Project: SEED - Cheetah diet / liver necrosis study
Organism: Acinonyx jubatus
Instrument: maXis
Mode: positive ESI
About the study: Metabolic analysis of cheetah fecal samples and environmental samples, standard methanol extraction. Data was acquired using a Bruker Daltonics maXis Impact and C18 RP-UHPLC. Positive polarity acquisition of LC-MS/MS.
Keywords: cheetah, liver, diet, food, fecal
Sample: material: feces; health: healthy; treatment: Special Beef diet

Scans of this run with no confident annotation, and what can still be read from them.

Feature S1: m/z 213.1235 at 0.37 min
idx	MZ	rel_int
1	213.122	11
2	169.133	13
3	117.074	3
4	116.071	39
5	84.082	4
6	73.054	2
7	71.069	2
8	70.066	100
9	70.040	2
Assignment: [M+H]+ of C10H16N2O3; probably Pro-Pro, O=C(O)C1CCCN1C(=O)C1CCCN1 or a near isomer. Likely class: Carboxylic acids and derivatives. (p = 0.73).
Candidates for C10H16N2O3 [M+H]+, with the chance of each: Pro-Pro, O=C(O)C1CCCN1C(=O)C1CCCN1 (0.73); not listed (0.27)
Assigned peaks: 70.066 = C4H8N+; 116.071 = C5H10NO2+ (loss of C5H7NO); 169.133 = C9H17N2O+ (loss of CO2); 213.122 = C10H17N2O3+ precursor

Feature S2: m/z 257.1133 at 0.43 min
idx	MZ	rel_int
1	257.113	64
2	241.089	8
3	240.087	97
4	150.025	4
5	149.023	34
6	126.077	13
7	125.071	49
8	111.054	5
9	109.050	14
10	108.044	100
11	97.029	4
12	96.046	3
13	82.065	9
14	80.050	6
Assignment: [M+H]+ of C11H16N2O5; best candidate, uncertain: 1-(beta-Ribofuranosyl)-1,4-dihydronicotinamide, NC(=O)C1=CN(C2OC(CO)C(O)C2O)C=CC1. (p = 0.56).
Candidates for C11H16N2O5 [M+H]+, with the chance of each: 1-(beta-Ribofuranosyl)-1,4-dihydronicotinamide, NC(=O)C1=CN(C2OC(CO)C(O)C2O)C=CC1 (0.56); NC(=O)C1=CN(C2(O)COC(CO)C2O)C=CC1 (0.03); not listed (0.41)
Assigned peaks: 80.050 = C5H6N+; 82.065 = C5H8N+; 108.044 = C6H6NO+; 125.071 = C6H9N2O+; 149.023 = C8H5O3+; 240.087 = C11H14NO5+ (loss of NH3); 257.113 = C11H17N2O5+ precursor

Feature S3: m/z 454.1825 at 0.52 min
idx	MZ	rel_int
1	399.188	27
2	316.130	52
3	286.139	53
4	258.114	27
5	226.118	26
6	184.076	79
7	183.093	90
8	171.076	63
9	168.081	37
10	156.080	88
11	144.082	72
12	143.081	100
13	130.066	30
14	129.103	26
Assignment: By mass alone: 171.076 C7H11N2O3+, 156.080 C11H10N+, 130.066 C9H8N+, 129.103 C6H13N2O+. Commonly read as 130.066 (indole methylene), though other structures fit.

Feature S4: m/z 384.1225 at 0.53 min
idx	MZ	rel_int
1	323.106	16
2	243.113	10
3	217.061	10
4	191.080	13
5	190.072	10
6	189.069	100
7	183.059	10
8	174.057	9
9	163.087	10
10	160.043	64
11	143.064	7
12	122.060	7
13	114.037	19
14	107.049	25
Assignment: Tentatively amoxicilloic acid, CC1(C)SC(C(NC(=O)C(N)c2ccc(O)cc2)C(=O)O)NC1C(=O)O or a related isomer (C16H21N3O6S, [M+H]+). (p = 0.59).
Candidates for C16H21N3O6S [M+H]+, with the chance of each: amoxicilloic acid, CC1(C)SC(C(NC(=O)C(N)c2ccc(O)cc2)C(=O)O)NC1C(=O)O (0.59); not listed (0.41)
Assigned peaks: 107.049 = C7H7O+; 114.037 = C5H8NS+; 122.060 = C7H8NO+; 143.064 = C6H11N2S+; 160.043 = C6H10NO2S+; 163.087 = C9H11N2O+; 183.059 = C8H11N2OS+; 217.061 = C11H9N2O3+; 243.113 = C14H15N2O2+; 323.106 = C15H19N2O4S+ (loss of CH3NO2)

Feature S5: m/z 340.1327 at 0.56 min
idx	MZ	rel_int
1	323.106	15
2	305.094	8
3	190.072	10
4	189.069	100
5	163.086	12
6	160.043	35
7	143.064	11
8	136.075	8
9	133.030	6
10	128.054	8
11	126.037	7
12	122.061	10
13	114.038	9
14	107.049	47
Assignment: [M+H]+ of C15H21N3O4S; best candidate, uncertain: CC1(C)SC(CNC(=O)C(N)c2ccc(O)cc2)NC1C(=O)O. Likely class: Carboxylic acids and derivatives. (p = 0.62).
Candidates for C15H21N3O4S [M+H]+, with the chance of each: CC1(C)SC(CNC(=O)C(N)c2ccc(O)cc2)NC1C(=O)O (0.62); not listed (0.38)
Assigned peaks: 107.049 = C7H7O+; 114.038 = C5H8NS+; 122.061 = C7H8NO+; 126.037 = C6H8NS+; 128.054 = C6H10NS+; 136.075 = C8H10NO+; 143.064 = C6H11N2S+; 160.043 = C6H10NO2S+; 189.069 = C7H13N2O2S+; 323.106 = C15H19N2O4S+ (loss of NH3)

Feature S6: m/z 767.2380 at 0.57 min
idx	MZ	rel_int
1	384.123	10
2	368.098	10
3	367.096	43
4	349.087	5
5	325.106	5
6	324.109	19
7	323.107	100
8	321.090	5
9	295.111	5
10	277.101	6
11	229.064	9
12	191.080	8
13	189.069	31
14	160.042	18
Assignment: Tentative composition C32H43N6O12S2+. Likely class: Carboxylic acids and derivatives. (p = 0.90).
Candidates for C16H21N3O6S [2M+H]+, with the chance of each: amoxicilloic acid, CC1(C)SC(C(NC(=O)C(N)c2ccc(O)cc2)C(=O)O)NC1C(=O)O (0.30); CC(C)(S)C(N=CC(NC(=O)C(N)c1ccc(O)cc1)C(=O)O)C(=O)O (0.06); not listed (0.64)
Assigned peaks: 160.042 = C6H10NO2S+

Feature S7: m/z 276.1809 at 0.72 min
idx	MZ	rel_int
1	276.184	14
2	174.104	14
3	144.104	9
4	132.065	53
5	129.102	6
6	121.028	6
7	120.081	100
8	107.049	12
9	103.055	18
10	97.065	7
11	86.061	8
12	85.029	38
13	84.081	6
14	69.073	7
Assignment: Probably CAR 6:0;O, C13H25NO5, as [M+H]+. (p = 0.71).
Assigned peaks: 84.081 = C5H10N+; 85.029 = C4H5O2+; 86.061 = C4H8NO+; 97.065 = C6H9O+; 103.055 = C8H7+; 107.049 = C7H7O+; 120.081 = C8H10N+; 121.028 = C7H5O2+; 174.104 = C12H14O+•; 276.184 = C13H26NO5+ precursor

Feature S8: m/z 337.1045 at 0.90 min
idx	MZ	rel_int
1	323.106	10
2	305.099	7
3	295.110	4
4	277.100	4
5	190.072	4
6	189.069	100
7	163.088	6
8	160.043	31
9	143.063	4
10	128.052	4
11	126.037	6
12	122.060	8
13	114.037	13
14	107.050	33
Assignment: By mass alone: 107.050 C7H7O+. Tentative formulas, best first: C16H21N2O2S2+, score 0.35.

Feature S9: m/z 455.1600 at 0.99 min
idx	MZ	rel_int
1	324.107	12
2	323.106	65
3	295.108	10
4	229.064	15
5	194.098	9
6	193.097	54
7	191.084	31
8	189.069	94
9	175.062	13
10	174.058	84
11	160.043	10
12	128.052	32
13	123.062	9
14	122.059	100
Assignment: Likely formula C19H26N4O7S ([M+H]+, ion C19H27N4O7S+). Likely class: Carboxylic acids and derivatives. (p = 0.82).
Candidates for C19H26N4O7S [M+H]+, with the chance of each: CC(N)C(=O)NC(C(=O)NC(C(=O)O)C1NC(C(=O)O)C(C)(C)S1)c1ccc(O)cc1 (in silico) (0.10); not listed (0.90)
Assigned peaks: 122.059 = C5H6N4+•; 128.052 = C6H10NS+; 160.043 = C6H10NO2S+; 174.058 = C7H12NO2S+; 189.069 = C7H13N2O2S+; 193.097 = C10H13N2O2+; 323.106 = C15H19N2O4S+

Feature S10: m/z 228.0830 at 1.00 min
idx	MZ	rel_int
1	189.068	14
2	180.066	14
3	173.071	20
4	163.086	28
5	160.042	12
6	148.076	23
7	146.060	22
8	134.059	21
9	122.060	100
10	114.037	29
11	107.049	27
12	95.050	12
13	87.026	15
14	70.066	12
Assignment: By mass alone: 70.066 C4H8N+.

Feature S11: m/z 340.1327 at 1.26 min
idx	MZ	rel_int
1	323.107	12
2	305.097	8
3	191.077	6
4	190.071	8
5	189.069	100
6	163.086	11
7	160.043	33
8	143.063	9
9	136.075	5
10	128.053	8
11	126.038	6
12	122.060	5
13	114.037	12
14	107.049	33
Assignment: [M+H]+ of C15H21N3O4S; best candidate, uncertain: CC1(C)SC(CNC(=O)C(N)c2ccc(O)cc2)NC1C(=O)O. Likely class: Carboxylic acids and derivatives. (p = 0.63).
Candidates for C15H21N3O4S [M+H]+, with the chance of each: CC1(C)SC(CNC(=O)C(N)c2ccc(O)cc2)NC1C(=O)O (0.63); not listed (0.37)
Assigned peaks: 107.049 = C7H7O+; 114.037 = C5H8NS+; 122.060 = C7H8NO+; 126.038 = C6H8NS+; 128.053 = C6H10NS+; 136.075 = C8H10NO+; 143.063 = C6H11N2S+; 160.043 = C6H10NO2S+; 163.086 = C9H11N2O+; 189.069 = C7H13N2O2S+; 305.097 = C15H17N2O3S+ (loss of H2O + NH3); 323.107 = C15H19N2O4S+ (loss of NH3)

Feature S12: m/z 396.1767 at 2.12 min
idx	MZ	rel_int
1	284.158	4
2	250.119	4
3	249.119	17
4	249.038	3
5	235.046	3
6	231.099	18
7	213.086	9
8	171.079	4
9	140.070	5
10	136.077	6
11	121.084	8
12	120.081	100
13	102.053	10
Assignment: Tentatively Phe-Glu-Thr, CC(O)C(NC(=O)C(CCC(=O)O)NC(=O)C(N)Cc1ccccc1)C(=O)O or a related isomer (C18H25N3O7, [M+H]+). (p = 0.52).
Candidates for C18H25N3O7 [M+H]+, with the chance of each: Phe-Glu-Thr, CC(O)C(NC(=O)C(CCC(=O)O)NC(=O)C(N)Cc1ccccc1)C(=O)O (0.29); Glu-Phe-Thr, CC(O)C(NC(=O)C(Cc1ccccc1)NC(=O)C(N)CCC(=O)O)C(=O)O (0.20); not listed (0.51)
Assigned peaks: 120.081 = C8H10N+; 140.070 = C7H10NO2+

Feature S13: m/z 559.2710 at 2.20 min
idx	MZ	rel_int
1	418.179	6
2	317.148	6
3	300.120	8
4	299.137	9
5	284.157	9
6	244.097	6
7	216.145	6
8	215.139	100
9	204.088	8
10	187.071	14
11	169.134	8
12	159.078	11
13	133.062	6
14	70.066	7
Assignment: Likely formula C23H38N6O10 ([M+H]+, ion C23H39N6O10+). (p = 0.89).
Assigned peaks: 70.066 = C4H8N+; 159.078 = C6H11N2O3+; 169.134 = C9H17N2O+; 187.071 = C7H11N2O4+; 215.139 = C10H19N2O3+; 244.097 = C14H14NO3+; 284.157 = C8H22N5O6+; 300.120 = C12H18N3O6+

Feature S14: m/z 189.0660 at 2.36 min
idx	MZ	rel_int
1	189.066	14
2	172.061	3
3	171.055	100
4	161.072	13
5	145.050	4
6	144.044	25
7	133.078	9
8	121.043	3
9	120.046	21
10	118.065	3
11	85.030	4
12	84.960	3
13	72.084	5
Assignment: Tentative composition C10H9N2O2+. The call may need more than this one scan. (p = 0.81).
Assigned peaks: 144.044 = C9H6NO+ (loss of CH3NO); 171.055 = C10H7N2O+ (loss of H2O); 189.066 = C10H9N2O2+ precursor

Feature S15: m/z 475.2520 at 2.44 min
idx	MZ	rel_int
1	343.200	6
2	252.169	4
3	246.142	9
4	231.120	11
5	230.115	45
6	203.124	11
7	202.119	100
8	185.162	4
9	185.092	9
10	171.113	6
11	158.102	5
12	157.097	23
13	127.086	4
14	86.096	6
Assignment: Tentative composition C19H35N6O8+. (p = 0.54).
Assigned peaks: 86.096 = C5H12N+; 157.097 = C7H13N2O2+; 171.113 = C8H15N2O2+; 185.092 = C8H13N2O3+; 202.119 = C8H16N3O3+; 230.115 = C9H16N3O4+

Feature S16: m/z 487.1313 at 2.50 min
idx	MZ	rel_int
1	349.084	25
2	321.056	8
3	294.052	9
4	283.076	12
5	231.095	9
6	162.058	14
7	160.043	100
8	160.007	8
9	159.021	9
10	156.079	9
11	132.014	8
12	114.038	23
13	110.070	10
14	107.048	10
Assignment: Tentative composition C19H27N4O7S2+. (p = 0.69).
Assigned peaks: 114.038 = C5H8NS+; 160.007 = C5H6NO3S+; 160.043 = C6H10NO2S+; 162.058 = C6H12NO2S+; 283.076 = C12H15N2O4S+; 349.084 = C8H21N4O7S2+

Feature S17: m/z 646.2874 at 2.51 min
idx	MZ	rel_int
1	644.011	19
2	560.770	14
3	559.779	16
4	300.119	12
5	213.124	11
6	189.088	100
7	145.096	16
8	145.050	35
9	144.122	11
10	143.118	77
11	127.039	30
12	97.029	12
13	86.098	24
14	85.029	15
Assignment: By mass alone: 143.118 C7H15N2O+, 127.039 C6H7O3+, 85.029 C4H5O2+.

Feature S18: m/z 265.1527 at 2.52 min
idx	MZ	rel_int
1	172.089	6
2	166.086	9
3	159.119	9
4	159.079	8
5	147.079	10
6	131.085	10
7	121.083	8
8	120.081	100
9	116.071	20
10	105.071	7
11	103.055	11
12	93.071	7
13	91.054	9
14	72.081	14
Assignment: By mass alone: 131.085 C10H11+, 120.081 C8H10N+, 116.071 C5H10NO2+, 91.054 C7H7+, 72.081 C4H10N+. Commonly read as 120.081 (phenylalanine immonium), though other structures fit.

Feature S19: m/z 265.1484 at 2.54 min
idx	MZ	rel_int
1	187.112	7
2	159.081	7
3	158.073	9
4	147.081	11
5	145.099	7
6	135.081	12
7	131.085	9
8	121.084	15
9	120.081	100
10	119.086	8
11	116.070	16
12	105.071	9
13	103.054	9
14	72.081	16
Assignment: By mass alone: 120.081 C8H10N+, 119.086 C9H11+, 116.070 C5H10NO2+, 105.071 C8H9+, 103.054 C8H7+, 72.081 C4H10N+. Commonly read as 120.081 (phenylalanine immonium), though other structures fit.

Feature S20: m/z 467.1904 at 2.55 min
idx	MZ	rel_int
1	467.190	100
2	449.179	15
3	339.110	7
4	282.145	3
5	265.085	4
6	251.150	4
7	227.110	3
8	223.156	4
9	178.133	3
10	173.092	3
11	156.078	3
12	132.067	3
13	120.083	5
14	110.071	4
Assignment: Losses from the precursor: H2O to 449.179. By mass alone: 173.092 C7H13N2O3+, 110.071 C5H8N3+. Commonly read as 110.071 (histidine immonium), though other structures fit. Tentative formulas, best first: C22H26F3N4O4+, score 0.38.

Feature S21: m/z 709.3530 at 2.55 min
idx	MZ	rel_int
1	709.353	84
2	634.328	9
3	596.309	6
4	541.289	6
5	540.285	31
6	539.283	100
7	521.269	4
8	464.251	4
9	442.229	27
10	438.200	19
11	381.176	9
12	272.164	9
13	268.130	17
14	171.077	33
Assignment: Tentative composition C31H49N8O11+. (p = 0.67).
Assigned peaks: 171.077 = C7H11N2O3+; 438.200 = C19H28N5O7+; 539.283 = C24H39N6O8+; 709.353 = C31H49N8O11+ precursor

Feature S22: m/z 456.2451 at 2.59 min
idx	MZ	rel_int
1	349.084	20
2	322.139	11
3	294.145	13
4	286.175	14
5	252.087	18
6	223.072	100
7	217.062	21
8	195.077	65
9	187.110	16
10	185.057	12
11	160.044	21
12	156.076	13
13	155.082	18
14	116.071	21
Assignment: Tentative composition C20H34N5O7+. The call may need more than this one scan. (p = 0.77).
Assigned peaks: 116.071 = C5H10NO2+; 155.082 = C7H11N2O2+; 156.076 = C6H10N3O2+; 187.110 = C11H13N3+•; 195.077 = C9H11N2O3+; 217.062 = C11H9N2O3+; 223.072 = C10H11N2O4+; 252.087 = C12H14NO5+; 286.175 = C13H24N3O4+; 294.145 = C14H20N3O4+; 322.139 = C15H20N3O5+

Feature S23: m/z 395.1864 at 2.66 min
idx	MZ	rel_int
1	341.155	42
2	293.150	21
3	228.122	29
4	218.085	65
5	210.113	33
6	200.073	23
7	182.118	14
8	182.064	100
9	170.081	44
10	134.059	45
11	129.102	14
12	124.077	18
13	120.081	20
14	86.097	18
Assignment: Losses from the precursor: 3 H2O to 341.155. By mass alone: 170.081 C8H12NO3+, 120.081 C8H10N+, 86.097 C5H12N+. Commonly read as 120.081 (phenylalanine immonium), 86.097 (leucine or isoleucine immonium), though other structures fit.

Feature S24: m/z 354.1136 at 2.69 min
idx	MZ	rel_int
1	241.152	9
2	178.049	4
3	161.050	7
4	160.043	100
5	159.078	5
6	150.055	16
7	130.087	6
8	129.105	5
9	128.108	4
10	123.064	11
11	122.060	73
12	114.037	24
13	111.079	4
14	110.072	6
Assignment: Tentative composition C15H20N3O5S+. (p = 0.54).
Assigned peaks: 110.072 = C5H8N3+; 114.037 = C5H8NS+; 122.060 = C7H8NO+; 130.087 = C6H12NO2+; 150.055 = C8H8NO2+; 160.043 = C6H10NO2S+

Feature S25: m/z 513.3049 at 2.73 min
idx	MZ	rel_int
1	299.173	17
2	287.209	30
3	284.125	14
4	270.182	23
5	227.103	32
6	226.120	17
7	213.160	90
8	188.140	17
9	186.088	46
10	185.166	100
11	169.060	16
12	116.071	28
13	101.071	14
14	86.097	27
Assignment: Likely formula C23H40N6O7 ([M+H]+, ion C23H41N6O7+). (p = 0.86).
Assigned peaks: 86.097 = C5H12N+; 101.071 = C4H9N2O+; 116.071 = C5H10NO2+; 169.060 = C7H9N2O3+; 185.166 = C10H21N2O+; 186.088 = C7H12N3O3+; 188.140 = C8H18N3O2+; 213.160 = C11H21N2O2+; 226.120 = C10H16N3O3+; 227.103 = C10H15N2O4+; 270.182 = C13H24N3O3+; 284.125 = C12H18N3O5+; 287.209 = C13H27N4O3+; 299.173 = C13H23N4O4+

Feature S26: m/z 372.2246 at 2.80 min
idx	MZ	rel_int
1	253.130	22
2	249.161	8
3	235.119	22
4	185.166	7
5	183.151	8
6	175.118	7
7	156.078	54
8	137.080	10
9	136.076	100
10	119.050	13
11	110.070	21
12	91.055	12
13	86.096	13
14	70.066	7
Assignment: By mass alone: 136.076 C8H10NO+, 86.096 C5H12N+, 70.066 C4H8N+. Commonly read as 136.076 (tyrosine immonium), though other structures fit.

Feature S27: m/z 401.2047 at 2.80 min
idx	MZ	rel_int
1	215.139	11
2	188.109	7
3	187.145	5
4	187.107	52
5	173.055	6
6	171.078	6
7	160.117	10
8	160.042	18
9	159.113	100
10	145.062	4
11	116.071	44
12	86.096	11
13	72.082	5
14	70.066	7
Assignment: By mass alone: 159.113 C7H15N2O2+, 116.071 C5H10NO2+, 86.096 C5H12N+, 70.066 C4H8N+.

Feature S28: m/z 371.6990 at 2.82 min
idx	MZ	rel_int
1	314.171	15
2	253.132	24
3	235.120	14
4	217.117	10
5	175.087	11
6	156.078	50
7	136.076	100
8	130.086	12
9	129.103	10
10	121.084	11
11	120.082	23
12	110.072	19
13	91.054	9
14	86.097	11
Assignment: By mass alone: 136.076 C8H10NO+, 130.086 C6H12NO2+, 129.103 C6H13N2O+, 91.054 C7H7+, 86.097 C5H12N+. Commonly read as 136.076 (tyrosine immonium), though other structures fit.

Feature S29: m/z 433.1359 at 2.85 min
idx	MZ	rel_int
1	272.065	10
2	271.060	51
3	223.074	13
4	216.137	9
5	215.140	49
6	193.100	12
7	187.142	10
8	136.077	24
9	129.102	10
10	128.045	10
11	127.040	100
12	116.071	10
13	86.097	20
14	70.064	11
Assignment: By mass alone: 127.040 C6H7O3+, 116.071 C5H10NO2+, 86.097 C5H12N+. Commonly read as 86.097 (leucine or isoleucine immonium), though other structures fit.
